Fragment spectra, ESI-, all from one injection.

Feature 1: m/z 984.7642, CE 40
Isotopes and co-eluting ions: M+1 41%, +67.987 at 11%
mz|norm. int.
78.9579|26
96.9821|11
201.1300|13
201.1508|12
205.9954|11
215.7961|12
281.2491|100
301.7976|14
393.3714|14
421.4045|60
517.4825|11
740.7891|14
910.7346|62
A weak lead: PC 46:2, C54H104NO8P, [M+CH3COO]-. Eluted at 539 s.
Annotated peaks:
  517.4825 C31H65O5-
  421.4045 C28H53O2-
  281.2491 C18H33O2-
  78.9579 O3P-

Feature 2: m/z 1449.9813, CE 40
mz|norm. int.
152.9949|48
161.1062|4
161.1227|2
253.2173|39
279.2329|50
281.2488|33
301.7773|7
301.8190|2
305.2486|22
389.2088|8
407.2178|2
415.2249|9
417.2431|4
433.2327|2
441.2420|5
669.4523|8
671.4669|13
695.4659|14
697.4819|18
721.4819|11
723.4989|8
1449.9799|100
Tentative composition C81H143O17P2-. Likely class: Glycerophospholipids. Eluted at 540 s.
Annotated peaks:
  1449.9799 C81H143O17P2- (precursor)
  441.2420 C30H33O3-
  417.2431 C28H33O3-
  415.2249 C21H36O6P-
  389.2088 C19H34O6P-
  305.2486 C20H33O2-
  281.2488 C18H33O2-
  279.2329 C18H31O2-
  253.2173 C16H29O2-
  152.9949 C3H6O5P-

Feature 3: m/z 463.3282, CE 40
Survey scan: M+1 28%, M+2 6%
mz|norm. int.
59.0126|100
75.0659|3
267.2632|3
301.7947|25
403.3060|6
Tentative composition C24H47O8-. This scan alone may not settle the call. Eluted at 547 s.

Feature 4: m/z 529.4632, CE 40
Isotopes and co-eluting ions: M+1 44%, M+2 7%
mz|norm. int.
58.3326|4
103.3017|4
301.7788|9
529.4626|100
Tentative composition C35H61O3-. This scan alone may not settle the call. Eluted at 548 s.

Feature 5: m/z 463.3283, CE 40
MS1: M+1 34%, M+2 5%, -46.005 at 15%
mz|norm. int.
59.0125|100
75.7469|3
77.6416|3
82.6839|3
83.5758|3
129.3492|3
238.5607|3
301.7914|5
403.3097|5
Tentative composition C24H47O8-. This scan alone may not settle the call. Eluted at 556 s.

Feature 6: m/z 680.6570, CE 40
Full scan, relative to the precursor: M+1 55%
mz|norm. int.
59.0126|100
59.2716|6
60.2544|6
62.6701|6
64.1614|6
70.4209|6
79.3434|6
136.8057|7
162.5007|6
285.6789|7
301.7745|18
Tentative composition C43H86NO4-. This scan alone may not settle the call. Eluted at 539 s.

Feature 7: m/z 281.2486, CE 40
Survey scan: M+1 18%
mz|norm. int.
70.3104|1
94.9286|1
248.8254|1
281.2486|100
Tentative composition C18H33O2-. This scan alone may not settle the call. Eluted at 548 s.

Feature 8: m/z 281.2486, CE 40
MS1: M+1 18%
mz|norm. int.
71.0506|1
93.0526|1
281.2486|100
Tentative composition C18H33O2-. This scan alone may not settle the call. Eluted at 543 s.

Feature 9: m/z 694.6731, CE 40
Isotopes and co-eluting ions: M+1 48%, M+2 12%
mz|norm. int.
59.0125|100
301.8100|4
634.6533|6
Tentative composition C44H88NO4-. This scan alone may not settle the call. Eluted at 554 s.

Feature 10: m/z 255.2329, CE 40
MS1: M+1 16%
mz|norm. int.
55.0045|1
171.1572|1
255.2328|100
Tentative composition C16H31O2-. This scan alone may not settle the call. Eluted at 540 s.

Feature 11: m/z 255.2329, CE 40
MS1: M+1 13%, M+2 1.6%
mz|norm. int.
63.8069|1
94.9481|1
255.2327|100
Tentative composition C16H31O2-. This scan alone may not settle the call. Eluted at 545 s.

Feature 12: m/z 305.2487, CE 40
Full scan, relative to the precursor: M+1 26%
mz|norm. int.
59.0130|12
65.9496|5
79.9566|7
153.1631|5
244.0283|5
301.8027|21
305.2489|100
Tentative composition C20H33O2-. This scan alone may not settle the call. Eluted at 538 s.

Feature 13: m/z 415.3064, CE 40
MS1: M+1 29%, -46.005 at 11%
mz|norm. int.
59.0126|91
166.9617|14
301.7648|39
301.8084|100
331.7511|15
Tentative composition C23H43O6-. This scan alone may not settle the call. Much of the strong signal is not assigned to this ion. Eluted at 547 s.

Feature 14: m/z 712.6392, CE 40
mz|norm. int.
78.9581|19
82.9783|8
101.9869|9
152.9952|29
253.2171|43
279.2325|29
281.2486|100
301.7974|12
Candidate ion formulas, none certain: C44H87ClNO3-, score 0.44. The spectrum may be mixed. Eluted at 556 s.

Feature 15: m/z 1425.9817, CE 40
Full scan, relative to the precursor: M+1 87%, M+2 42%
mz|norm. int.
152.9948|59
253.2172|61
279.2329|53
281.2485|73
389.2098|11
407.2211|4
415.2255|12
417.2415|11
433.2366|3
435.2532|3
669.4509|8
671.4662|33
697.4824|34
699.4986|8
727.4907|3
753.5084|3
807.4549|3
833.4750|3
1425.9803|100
Tentative composition C79H143O17P2-. Likely class: Glycerophospholipids. Eluted at 552 s.
Annotated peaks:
  1425.9803 C79H143O17P2- (precursor)
  417.2415 C21H38O6P-
  415.2255 C21H36O6P-
  407.2211 C26H31O4-
  389.2098 C19H34O6P-
  281.2485 C18H33O2-
  279.2329 C18H31O2-
  253.2172 C16H29O2-
  152.9948 C3H6O5P-

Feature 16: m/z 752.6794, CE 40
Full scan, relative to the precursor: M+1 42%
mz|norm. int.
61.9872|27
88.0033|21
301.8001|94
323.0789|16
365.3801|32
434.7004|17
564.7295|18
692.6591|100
Tentative composition C46H90NO6-. Eluted at 538 s.

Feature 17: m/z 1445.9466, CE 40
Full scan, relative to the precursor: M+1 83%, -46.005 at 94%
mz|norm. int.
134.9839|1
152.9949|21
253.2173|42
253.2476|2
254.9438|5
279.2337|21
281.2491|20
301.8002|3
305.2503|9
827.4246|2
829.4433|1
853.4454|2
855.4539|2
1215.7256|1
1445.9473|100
Tentative composition C79H140NaO17P2-. This ion alone may not settle the call. Eluted at 536 s.
Annotated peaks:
  1445.9473 C79H140NaO17P2- (precursor)
  281.2491 C18H33O2-
  254.9438 C3H6NaO8P2-
  253.2173 C16H29O2-

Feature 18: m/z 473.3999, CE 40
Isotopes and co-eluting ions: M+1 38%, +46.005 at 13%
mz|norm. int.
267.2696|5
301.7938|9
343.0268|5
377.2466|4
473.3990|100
Tentative composition C31H53O3-. This scan alone may not settle the call. Eluted at 546 s.

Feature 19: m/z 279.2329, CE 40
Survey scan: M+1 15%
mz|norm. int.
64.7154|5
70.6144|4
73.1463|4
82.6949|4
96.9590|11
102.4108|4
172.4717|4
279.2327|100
Tentative composition C18H31O2-. This scan alone may not settle the call. Eluted at 556 s.

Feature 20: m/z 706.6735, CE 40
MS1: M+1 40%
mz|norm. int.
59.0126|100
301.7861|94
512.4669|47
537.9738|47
Tentative composition C45H88NO4-. This ion alone may not settle the call. Eluted at 549 s.

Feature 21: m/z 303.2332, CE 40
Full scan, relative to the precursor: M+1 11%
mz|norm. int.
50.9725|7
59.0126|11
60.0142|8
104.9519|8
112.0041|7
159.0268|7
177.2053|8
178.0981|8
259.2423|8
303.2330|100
The ion is C20H31O2-. This scan alone may not settle the call. Eluted at 544 s.

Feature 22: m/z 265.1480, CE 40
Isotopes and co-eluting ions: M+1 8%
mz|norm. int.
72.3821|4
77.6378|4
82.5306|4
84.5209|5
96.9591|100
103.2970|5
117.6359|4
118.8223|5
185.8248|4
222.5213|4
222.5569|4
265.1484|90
Tentatively Dodecyl sulfate, CCCCCCCCCCCCOS(=O)(=O)O or a related isomer (C12H26O4S, [M-H]-). Likely class: Organic sulfuric acids and derivatives. This scan alone may not settle the call. Eluted at 552 s.
Annotated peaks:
  265.1484 C12H25O4S- (precursor)
  96.9591 HO4S-
Ranked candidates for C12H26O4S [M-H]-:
  66% Dodecyl sulfate, CCCCCCCCCCCCOS(=O)(=O)O
  34% something else

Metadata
Organism or sample type: Homo sapiens
Mass spectrometer: Thermo Q Exactive HF hybrid Orbitrap
Run details: time: 4 days; strain: A549; material: A549 cells; treatment: mock infection (DMEM only)
Project: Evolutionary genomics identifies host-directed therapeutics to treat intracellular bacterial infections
